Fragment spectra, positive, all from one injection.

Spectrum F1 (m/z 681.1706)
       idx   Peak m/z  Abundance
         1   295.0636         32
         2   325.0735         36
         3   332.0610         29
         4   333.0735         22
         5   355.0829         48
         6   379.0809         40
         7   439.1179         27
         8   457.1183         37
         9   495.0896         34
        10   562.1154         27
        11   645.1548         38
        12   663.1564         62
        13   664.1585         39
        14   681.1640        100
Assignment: Ion formula probably C30H33O18+. A better scan would help confirm this. Retention 127 s.
Peak assignments: m/z 295.0636 C10H15O10+; m/z 325.0735 C11H17O11+; m/z 333.0735 C20H13O5+; m/z 379.0809 C21H15O7+; m/z 457.1183 C16H25O15+; m/z 663.1564 C30H31O17+; m/z 681.1640 C30H33O18+ precursor
Structure candidates for C30H32O18 [M+H]+, most likely first: O=C(O)CC(=O)OC1C(CO)OC(c2c(O)c(C3OC(CO)C(O)C(O)C3O)c3oc(-c4ccc(O)cc4)cc(=O)c3c2O)C(O)C1O, p=10%; something else, p=90%

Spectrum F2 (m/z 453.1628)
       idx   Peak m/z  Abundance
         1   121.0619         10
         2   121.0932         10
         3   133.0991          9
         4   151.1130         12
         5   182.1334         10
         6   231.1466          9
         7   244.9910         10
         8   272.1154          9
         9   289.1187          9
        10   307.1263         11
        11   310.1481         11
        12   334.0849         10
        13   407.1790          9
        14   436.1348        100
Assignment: Losses from the precursor: NH3 to 436.1348. Ranked ion formulas (unconfirmed): C21H25F3N4O2P+ 0.67. Retention 174 s.

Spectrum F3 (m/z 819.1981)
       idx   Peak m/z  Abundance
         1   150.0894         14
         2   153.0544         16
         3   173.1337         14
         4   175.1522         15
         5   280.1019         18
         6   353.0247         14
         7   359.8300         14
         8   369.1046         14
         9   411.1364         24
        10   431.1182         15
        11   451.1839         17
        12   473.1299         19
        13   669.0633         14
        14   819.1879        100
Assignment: Likely formula C35H40O21 ([M+Na]+, ion C35H40NaO21+). Another ion of the same compound would help confirm this. Retention 200 s.
Peak assignments: m/z 153.0544 C8H9O3+; m/z 369.1046 C13H21O12+; m/z 451.1839 C28H28NaO4+; m/z 819.1879 C35H40NaO21+ precursor

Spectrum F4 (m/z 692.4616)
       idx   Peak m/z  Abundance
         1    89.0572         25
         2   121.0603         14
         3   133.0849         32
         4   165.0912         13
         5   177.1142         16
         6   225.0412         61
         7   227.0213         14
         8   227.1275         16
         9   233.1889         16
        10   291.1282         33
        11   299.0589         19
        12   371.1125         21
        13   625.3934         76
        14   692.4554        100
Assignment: Ion formula probably C35H66NO12+. This spectrum alone may not be enough to confirm it. Retention 812 s.
Peak assignments: m/z 133.0849 C6H13O3+; m/z 165.0912 C10H13O2+; m/z 227.1275 C12H19O4+; m/z 233.1889 C16H25O+; m/z 299.0589 C9H15O11+; m/z 625.3934 C34H57O10+; m/z 692.4554 C35H66NO12+ precursor

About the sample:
Sample origin: Citrus sinensis
Instrument: maXis 4G
Extract: ethanol (100%)
Material: leaf
Data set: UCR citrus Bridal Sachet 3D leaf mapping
